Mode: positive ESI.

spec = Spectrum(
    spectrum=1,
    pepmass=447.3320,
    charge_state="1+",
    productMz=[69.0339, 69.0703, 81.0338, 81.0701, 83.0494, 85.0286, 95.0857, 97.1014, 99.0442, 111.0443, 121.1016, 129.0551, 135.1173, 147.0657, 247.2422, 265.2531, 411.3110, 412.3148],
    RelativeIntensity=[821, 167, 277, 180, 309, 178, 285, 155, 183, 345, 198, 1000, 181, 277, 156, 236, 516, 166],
    ann=["C4H5O+", "C5H9+", "C5H5O+", "C6H9+", "C5H7O+", "C4H5O2+", "C7H11+", "C7H13+", "C5H7O2+", "C6H7O2+", "C9H13+", "C6H9O3+", "C10H15+", "C6H11O4+", "", "C18H33O+", "C24H43O5+ (2 H2O lost)", ""]
)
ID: Ion C24H47O7+, likely [M+H]+ of C24H46O7; structure open. RT 5.1 min.

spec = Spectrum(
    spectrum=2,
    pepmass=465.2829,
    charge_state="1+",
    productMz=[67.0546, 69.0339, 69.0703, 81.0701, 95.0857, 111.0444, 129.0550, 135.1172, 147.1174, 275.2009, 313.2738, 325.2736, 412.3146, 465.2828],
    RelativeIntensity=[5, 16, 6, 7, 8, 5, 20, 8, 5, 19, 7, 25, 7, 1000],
    ann=["C5H7+", "C4H5O+", "C5H9+", "C6H9+", "C7H11+", "C6H7O2+", "C6H9O3+", "C10H15+", "C11H15+", "C18H27O2+", "C19H37O3+", "C20H37O3+", "", "C24H42NaO7+ precursor"]
)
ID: Ion C24H42NaO7+, likely [M+Na]+ of C24H42O7; structure open. Another ion of the same compound would help confirm this. RT 5.1 min.

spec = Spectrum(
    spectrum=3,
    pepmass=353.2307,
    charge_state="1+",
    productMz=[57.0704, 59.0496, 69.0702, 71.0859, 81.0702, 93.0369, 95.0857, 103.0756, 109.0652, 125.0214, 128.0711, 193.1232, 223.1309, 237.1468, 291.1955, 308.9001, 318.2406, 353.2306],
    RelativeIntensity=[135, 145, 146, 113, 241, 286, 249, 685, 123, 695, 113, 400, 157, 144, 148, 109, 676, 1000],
    ann=["C4H9+", "C3H7O+", "C5H9+", "C5H11+", "C6H9+", "", "C7H11+", "C5H11O2+", "C7H9O+", "C4H6NaO3+", "", "C12H17O2+", "C11H20NaO3+", "C12H22NaO3+", "", "", "", "C18H34NaO5+ precursor"]
)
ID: Best ion formula, uncertain: C18H34NaO5+. This scan alone may not settle the call. RT 5.1 min.

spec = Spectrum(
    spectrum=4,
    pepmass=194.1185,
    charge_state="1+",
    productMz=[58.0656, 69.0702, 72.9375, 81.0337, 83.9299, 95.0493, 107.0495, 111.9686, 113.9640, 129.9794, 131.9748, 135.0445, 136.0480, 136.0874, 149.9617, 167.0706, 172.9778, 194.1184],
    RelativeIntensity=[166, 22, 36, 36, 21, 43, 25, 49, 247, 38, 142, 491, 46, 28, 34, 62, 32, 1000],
    ann=["C3H8N+", "C5H9+", "", "C5H5O+", "", "C6H7O+ (C5H9NO lost)", "C7H7O+ (C4H9NO lost)", "", "", "", "", "C8H7O2+ (C3H9N lost)", "", "", "", "", "", "C11H16NO2+ precursor"]
)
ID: [M]+ of C11H16NO2; best candidate, uncertain: (4-carboxyphenyl)methyl-trimethylazanium, C[N+](C)(C)Cc1ccc(C(=O)O)cc1. RT 5.1 min.
Candidates for C11H16NO2 [M]+, with the chance of each: (4-carboxyphenyl)methyl-trimethylazanium, C[N+](C)(C)Cc1ccc(C(=O)O)cc1: 0.58; not listed: 0.42

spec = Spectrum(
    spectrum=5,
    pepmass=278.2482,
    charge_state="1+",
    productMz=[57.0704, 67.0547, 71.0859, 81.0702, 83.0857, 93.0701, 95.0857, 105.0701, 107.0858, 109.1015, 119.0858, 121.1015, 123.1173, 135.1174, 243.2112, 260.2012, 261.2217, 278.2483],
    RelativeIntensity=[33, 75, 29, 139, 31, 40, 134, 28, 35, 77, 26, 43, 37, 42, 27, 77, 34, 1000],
    ann=["C4H9+", "C5H7+", "C5H11+", "C6H9+", "C6H11+", "C7H9+", "C7H11+", "C8H9+", "C8H11+", "C8H13+", "C9H11+", "C9H13+", "C9H15+", "C10H15+", "C18H27+ (H2O + NH3 lost)", "", "C18H29O+ (NH3 lost)", "C18H32NO+ precursor"]
)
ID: Probably FA 18:3 amide, C18H31NO, as [M+H]+. RT 5.1 min.

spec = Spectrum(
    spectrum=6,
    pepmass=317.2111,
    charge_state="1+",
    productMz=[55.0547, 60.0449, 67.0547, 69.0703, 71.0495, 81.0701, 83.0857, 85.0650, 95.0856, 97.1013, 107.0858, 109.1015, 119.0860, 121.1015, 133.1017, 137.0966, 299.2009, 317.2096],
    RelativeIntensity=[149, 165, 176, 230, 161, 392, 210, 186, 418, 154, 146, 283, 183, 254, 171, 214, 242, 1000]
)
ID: Neutral losses: H2O to 299.2009. Fragments with one fitting formula: 137.0966 C9H13O+, 133.1017 C10H13+, 121.1015 C9H13+, 119.0860 C9H11+, 109.1015 C8H13+, 107.0858 C8H11+, 97.1013 C7H13+, 95.0856 C7H11+, 85.0650 C5H9O+, 83.0857 C6H11+, 81.0701 C6H9+, 71.0495 C4H7O+, 69.0703 C5H9+, 67.0547 C5H7+, 60.0449 C2H6NO+, 55.0547 C4H7+. Formula: undetermined. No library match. RT 5.1 min.

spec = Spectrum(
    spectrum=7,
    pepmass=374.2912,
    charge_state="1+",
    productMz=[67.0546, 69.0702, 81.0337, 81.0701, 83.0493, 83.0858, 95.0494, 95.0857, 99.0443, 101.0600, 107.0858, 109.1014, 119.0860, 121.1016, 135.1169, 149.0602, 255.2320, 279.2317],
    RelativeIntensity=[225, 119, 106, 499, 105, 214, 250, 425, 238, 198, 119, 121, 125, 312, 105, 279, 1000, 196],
    ann=["C5H7+", "C5H9+", "C5H5O+", "C6H9+", "C5H7O+", "C6H11+", "C6H7O+", "C7H11+", "C5H7O2+", "C5H9O2+", "C8H11+", "C8H13+", "C9H11+", "C9H13+", "C10H15+", "C9H9O2+", "C16H31O2+", "C18H31O2+ (C2H9NO3 lost)"]
)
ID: Best ion formula, uncertain: C20H40NO5+. This scan alone may not settle the call. RT 5.1 min.

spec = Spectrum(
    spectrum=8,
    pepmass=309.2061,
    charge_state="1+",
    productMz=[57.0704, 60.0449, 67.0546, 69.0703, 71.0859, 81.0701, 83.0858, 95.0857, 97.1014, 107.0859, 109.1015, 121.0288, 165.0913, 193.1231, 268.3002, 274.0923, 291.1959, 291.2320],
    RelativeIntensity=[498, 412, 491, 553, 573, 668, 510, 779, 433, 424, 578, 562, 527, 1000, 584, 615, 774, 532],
    ann=["C4H9+", "", "C5H7+", "C5H9+", "C5H11+", "C6H9+", "C6H11+", "C7H11+", "C7H13+", "C8H11+", "C8H13+", "C7H5O2+", "C10H13O2+", "C12H17O2+", "", "", "C18H27O3+ (H2O lost)", ""]
)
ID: A weak lead: FA 18:4;O2, C18H28O4, [M+H]+. RT 5.1 min.

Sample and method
Sample origin: Mus musculus
Instrument: Q Exactive
Sample metadata: material: blood plasma; time: 10 weeks
Dataset: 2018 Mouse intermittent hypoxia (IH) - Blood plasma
Tags: intermittent hypoxia, Blood plasma
Accession: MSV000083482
